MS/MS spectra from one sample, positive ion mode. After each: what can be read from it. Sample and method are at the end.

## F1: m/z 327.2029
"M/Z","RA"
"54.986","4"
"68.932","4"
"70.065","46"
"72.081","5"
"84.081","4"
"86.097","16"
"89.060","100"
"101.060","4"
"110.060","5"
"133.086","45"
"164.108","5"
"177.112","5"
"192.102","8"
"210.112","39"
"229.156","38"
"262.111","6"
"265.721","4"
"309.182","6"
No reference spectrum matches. Ranked ion formulas (unconfirmed): C15H27N4O4+, score 0.42. By mass alone: 164.108 C10H14NO+, 133.086 C6H13O3+, 89.060 C4H9O2+, 86.097 C5H12N+, 72.081 C4H10N+, 70.065 C4H8N+. Observed at 2.3 min.

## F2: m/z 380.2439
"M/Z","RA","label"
"58.066","13","C3H8N+"
"70.066","3","C4H8N+"
"72.081","16","C4H10N+"
"86.097","11","C5H12N+"
"91.054","58","C7H7+"
"120.081","3","C8H10N+"
"123.984","2",""
"172.133","3","C9H18NO2+"
"186.124","15",""
"214.120","2",""
"234.187","8","C15H24NO+ (C6H10O4 lost)"
"264.196","14","C16H26NO2+ (C5H8O3 lost)"
"266.749","2",""
"288.181","10","C14H26NO5+ (C7H8 lost)"
"380.245","100","C21H34NO5+ (precursor)"
Tentative composition C21H34NO5+. This scan alone may not settle the call. Observed at 2.5 min.

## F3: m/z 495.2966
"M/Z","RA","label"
"50.012","5",""
"70.065","6","C4H8N+"
"72.081","9","C4H10N+"
"84.081","29","C5H10N+"
"86.097","14","C5H12N+"
"98.096","10","C6H12N+"
"100.076","28","C5H10NO+"
"100.082","6",""
"112.112","38","C7H14N+"
"129.102","9","C6H13N2O+"
"136.076","8","C8H10NO+"
"155.118","15","C8H15N2O+"
"157.136","7",""
"182.082","7","C9H12NO3+"
"225.091","9","C15H13O2+"
"300.963","7",""
"452.256","9","C26H34N3O4+ (C2H5N lost)"
"466.270","37","C27H36N3O4+ (CH3N lost)"
"495.300","100","C28H39N4O4+ (precursor)"
C28H39N4O4+; most likely C28H38N4O4 as [M+H]+. No structure assigned. Observed at 2.5 min.
Structure candidates for C28H38N4O4 [M+H]+, most likely first: O=C1CC2NCCCNCCCCN(CCCN1)C(=O)CCc1ccc(O)c(c1)Oc1ccc2cc1 (in silico) (0.13); O=C1CC(c2ccc(O)cc2)NCCCNCCCCN(C(=O)C=Cc2ccc(O)cc2)CCCN1 (0.03); not listed (0.84)

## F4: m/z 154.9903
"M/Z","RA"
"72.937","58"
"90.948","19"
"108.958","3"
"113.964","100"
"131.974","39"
Reads as inorganic or metal-containing ion. Observed at 2.3 min.

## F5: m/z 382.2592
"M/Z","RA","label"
"58.066","13","C3H8N+"
"72.081","2","C4H10N+"
"86.097","10","C5H12N+"
"87.056","2",""
"91.054","44","C7H7+"
"110.071","3",""
"129.102","2",""
"136.076","2","C8H10NO+"
"163.131","2",""
"165.053","2",""
"173.129","30",""
"180.102","3","C10H14NO2+"
"201.123","7",""
"272.185","4","C14H26NO4+ (C7H10O lost)"
"290.196","12","C14H28NO5+ (C7H8 lost)"
"314.941","2",""
"364.247","3","C21H34NO4+ (H2O lost)"
"365.080","2",""
"382.259","100","C21H36NO5+ (precursor)"
Tentative composition C21H36NO5+. This scan alone may not settle the call. Observed at 2.3 min.

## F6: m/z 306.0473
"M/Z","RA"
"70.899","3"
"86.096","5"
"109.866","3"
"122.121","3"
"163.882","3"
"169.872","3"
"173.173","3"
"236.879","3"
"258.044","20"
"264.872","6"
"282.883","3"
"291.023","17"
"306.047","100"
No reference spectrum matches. No formula scored well. Precursor loses CH4S to 258.044. By mass alone: 86.096 C5H12N+. Observed at 2.3 min.

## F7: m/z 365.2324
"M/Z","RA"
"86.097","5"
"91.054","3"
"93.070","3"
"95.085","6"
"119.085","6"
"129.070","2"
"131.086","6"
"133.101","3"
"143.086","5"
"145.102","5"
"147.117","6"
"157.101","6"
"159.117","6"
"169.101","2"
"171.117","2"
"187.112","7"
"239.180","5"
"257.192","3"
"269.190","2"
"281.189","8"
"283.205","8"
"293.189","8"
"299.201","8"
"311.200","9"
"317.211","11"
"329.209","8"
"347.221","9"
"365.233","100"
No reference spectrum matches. No formula scored well. Precursor loses 3 H2O to 311.200. By mass alone: 171.117 C13H15+, 159.117 C12H15+, 157.101 C12H13+, 147.117 C11H15+, 145.102 C11H13+, 143.086 C11H11+, 133.101 C10H13+, 131.086 C10H11+, 129.070 C10H9+, 119.085 C9H11+, 95.085 C7H11+, 93.070 C7H9+, 91.054 C7H7+, 86.097 C5H12N+. Observed at 2.4 min.

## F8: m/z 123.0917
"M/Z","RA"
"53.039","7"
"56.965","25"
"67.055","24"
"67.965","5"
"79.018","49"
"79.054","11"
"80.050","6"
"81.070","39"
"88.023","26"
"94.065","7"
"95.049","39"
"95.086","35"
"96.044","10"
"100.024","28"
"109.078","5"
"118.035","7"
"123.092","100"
Tentative composition C7H11N2+. This scan alone may not settle the call. Observed at 2.3 min.

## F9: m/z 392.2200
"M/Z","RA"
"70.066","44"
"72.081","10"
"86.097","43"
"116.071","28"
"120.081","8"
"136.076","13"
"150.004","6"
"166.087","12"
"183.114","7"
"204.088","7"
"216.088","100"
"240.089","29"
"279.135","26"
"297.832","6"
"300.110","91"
Tentative composition C20H30N3O5+. This scan alone may not settle the call. Observed at 2.4 min.

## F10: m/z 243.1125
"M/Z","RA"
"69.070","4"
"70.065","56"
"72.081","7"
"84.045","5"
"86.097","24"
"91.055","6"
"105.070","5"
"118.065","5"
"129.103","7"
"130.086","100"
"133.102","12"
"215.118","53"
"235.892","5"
Composition C14H15N2O2+; not identified further. Observed at 2.4 min.

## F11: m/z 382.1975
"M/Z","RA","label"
"60.045","2",""
"84.081","3",""
"85.939","2",""
"86.097","14","C5H12N+"
"87.056","13","C3H7N2O+"
"91.054","5","C7H7+"
"110.072","3",""
"136.076","40","C8H10NO+"
"160.076","9","C10H10NO+"
"178.086","14","C10H12NO2+"
"180.102","15","C10H14NO2+"
"201.012","2",""
"211.756","2",""
"220.743","2",""
"223.108","100","C11H15N2O3+ (C7H13NO3 lost)"
"224.111","4",""
"251.103","10","C12H15N2O4+ (C6H13NO2 lost)"
Tentatively Ser-Tyr-Ile, CCC(C)C(NC(=O)C(Cc1ccc(O)cc1)NC(=O)C(N)CO)C(=O)O or a related isomer (C18H27N3O6, [M+H]+). Observed at 2.4 min.
Structure candidates for C18H27N3O6 [M+H]+, most likely first: Ser-Tyr-Leu, CC(C)CC(NC(=O)C(Cc1ccc(O)cc1)NC(=O)C(N)CO)C(=O)O (0.07); Ser-Tyr-Ile, CCC(C)C(NC(=O)C(Cc1ccc(O)cc1)NC(=O)C(N)CO)C(=O)O (0.07); Tyr-Ser-Leu, CC(C)CC(NC(=O)C(CO)NC(=O)C(N)Cc1ccc(O)cc1)C(=O)O (0.03); not listed (0.83)

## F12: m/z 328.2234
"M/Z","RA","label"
"70.066","70","C4H8N+"
"72.081","3",""
"86.097","16","C5H12N+"
"89.060","4",""
"91.054","3",""
"119.049","8","C8H7O+"
"120.081","7","C8H10N+"
"136.076","100","C8H10NO+ (C8H20N2O3 lost)"
"169.134","21","C9H17N2O+ (C7H13NO3 lost)"
"183.149","4",""
"197.129","9","C10H17N2O2+ (C6H13NO2 lost)"
"211.145","4",""
"215.139","34","C10H19N2O3+ (C6H11NO lost)"
"229.154","4",""
"264.872","4",""
"282.883","3",""
"328.222","9","C16H30N3O4+ (precursor)"
Tentatively Ile-Pro-Val, CCC(C)C(N)C(=O)N1CCCC1C(=O)NC(C(=O)O)C(C)C or a related isomer (C16H29N3O4, [M+H]+). Observed at 2.4 min.

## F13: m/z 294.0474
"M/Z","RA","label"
"69.070","12","C5H9+"
"72.081","10",""
"81.972","8",""
"86.097","24",""
"91.054","16","C7H7+"
"119.085","8",""
"123.092","16",""
"129.102","9",""
"130.086","17",""
"136.076","15","C8H10NO+ (C3H2N4S2 lost)"
"145.158","8",""
"147.113","13",""
"214.748","8",""
"246.045","43","C10H8N5OS+ (CH4S lost)"
"247.052","82","C10H9N5OS+•"
"248.053","9",""
"266.033","18",""
"279.024","15","C10H9N5OS2+•"
"294.049","100","C11H12N5OS2+ (precursor)"
Tentative composition C11H12N5OS2+. This scan alone may not settle the call. Observed at 2.3 min.
Structure candidates for C11H11N5OS2 [M+H]+, most likely first: CSc1csc(Cc2nc3nc(N)[nH]c(=O)c3[nH]2)c1 (0.24); not listed (0.76)

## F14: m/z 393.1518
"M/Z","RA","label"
"86.097","2",""
"204.088","8","C9H10N5O+ (C7H11NO5 lost)"
"216.088","100","C10H10N5O+ (C6H11NO5 lost)"
"217.092","5",""
"230.104","11","C11H12N5O+ (C5H9NO5 lost)"
"240.088","30",""
"241.093","3",""
"246.099","7","C11H12N5O2+ (C5H9NO4 lost)"
"258.099","4",""
"268.083","7","C13H10N5O2+ (C3H11NO4 lost)"
"272.114","6",""
"300.109","83","C14H14N5O3+ (C2H7NO3 lost)"
"301.113","7",""
"333.130","3",""
"343.116","2",""
"361.126","7","C15H17N6O5+ (CH4O lost)"
"375.140","4","C16H19N6O5+ (H2O lost)"
"393.152","23","C16H21N6O6+ (precursor)"
[M+H]+ of C16H20N6O6; best candidate, uncertain: COC(=O)NC(C(=O)OC)C(O)Cc1c(C)nc2n(C)c3nc[nH]c3c(=O)n12. Observed at 2.4 min.
Structure candidates for C16H20N6O6 [M+H]+, most likely first: COC(=O)NC(C(=O)OC)C(O)Cc1c(C)nc2n(C)c3nc[nH]c3c(=O)n12 (0.67); COC(=O)NC(CC(O)c1c(C)nc2n(C)c3nc[nH]c3c(=O)n12)C(=O)OC (in silico) (0.03); not listed (0.30)

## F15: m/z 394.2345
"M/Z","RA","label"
"54.081","5",""
"70.066","12","C4H8N+"
"72.081","35","C4H10N+"
"86.097","100","C5H12N+"
"89.905","6",""
"136.053","7",""
"166.087","7","C9H12NO2+"
"182.130","13","C9H16N3O+"
"182.839","7",""
"183.113","9","C9H15N2O2+"
"185.165","52","C10H21N2O+"
"262.970","7",""
"273.133","6",""
"303.879","7",""
"323.291","6",""
"367.822","7",""
"376.737","7",""
C20H32N3O5+; most likely C20H31N3O5 as [M+H]+. No structure assigned. Observed at 2.4 min.
Structure candidates for C20H31N3O5 [M+H]+, most likely first: Ile-Val-Tyr, CCC(C)C(N)C(=O)NC(C(=O)NC(Cc1ccc(O)cc1)C(=O)O)C(C)C (0.06); Val-Ile-Tyr, CCC(C)C(NC(=O)C(N)C(C)C)C(=O)NC(Cc1ccc(O)cc1)C(=O)O (0.05); not listed (0.89)

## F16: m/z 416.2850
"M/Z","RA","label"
"70.066","2",""
"72.081","5",""
"86.097","7",""
"87.044","2",""
"89.060","100","C4H9O2+"
"110.072","13",""
"133.086","88","C6H13O3+"
"134.090","2",""
"177.112","29","C8H17O4+"
"221.139","3",""
"251.150","2",""
"283.177","2",""
"327.203","2",""
"371.228","42","C16H35O9+ (C2H7N lost)"
"372.232","5",""
"416.286","9","C18H42NO9+ (precursor)"
C18H42NO9+; most likely C18H38O9 as [M+NH4]+. No structure assigned. Class: Organooxygen compounds. Observed at 2.5 min.
Structure candidates for C18H38O9 [M+NH4]+, most likely first: 3,6,9,12,15,18,21,24-octaoxahexacosan-1-ol, CCOCCOCCOCCOCCOCCOCCOCCOCCO (0.41); not listed (0.59)

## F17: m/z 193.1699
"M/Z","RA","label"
"58.066","6","C3H8N+ (C9H13N lost)"
"71.086","18","C5H11+ (C7H10N2 lost)"
"123.092","100","C7H11N2+ (C5H10 lost)"
"124.095","4",""
"133.101","9","C10H13+ (C2H8N2 lost)"
"135.044","18",""
"146.060","5",""
"147.064","26",""
"175.113","2",""
"193.170","97","C12H21N2+ (precursor)"
Tentative composition C12H21N2+. Observed at 2.3 min.

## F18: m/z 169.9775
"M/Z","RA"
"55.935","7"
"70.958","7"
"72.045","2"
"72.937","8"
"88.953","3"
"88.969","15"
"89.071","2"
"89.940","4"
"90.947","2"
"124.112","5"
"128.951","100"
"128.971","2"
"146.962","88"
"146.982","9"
Reads as inorganic or metal-containing ion. Observed at 2.5 min.

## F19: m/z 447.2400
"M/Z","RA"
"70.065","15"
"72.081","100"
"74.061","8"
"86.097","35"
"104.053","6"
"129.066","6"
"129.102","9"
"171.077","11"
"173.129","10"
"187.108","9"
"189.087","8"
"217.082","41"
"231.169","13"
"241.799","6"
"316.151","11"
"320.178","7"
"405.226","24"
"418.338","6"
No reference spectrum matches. No formula scored well. By mass alone: 173.129 C8H17N2O2+, 129.066 C5H9N2O2+, 86.097 C5H12N+, 74.061 C3H8NO+, 72.081 C4H10N+, 70.065 C4H8N+. Observed at 2.4 min.

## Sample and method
Source: Rattus norvegicus
MS platform: Q Exactive
Preparation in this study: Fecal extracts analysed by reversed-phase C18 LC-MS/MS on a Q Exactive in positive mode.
Material: feces
Setting: normal light-dark cycle
Treatment: control diet
Project: ONR Primary - Rat - fecal
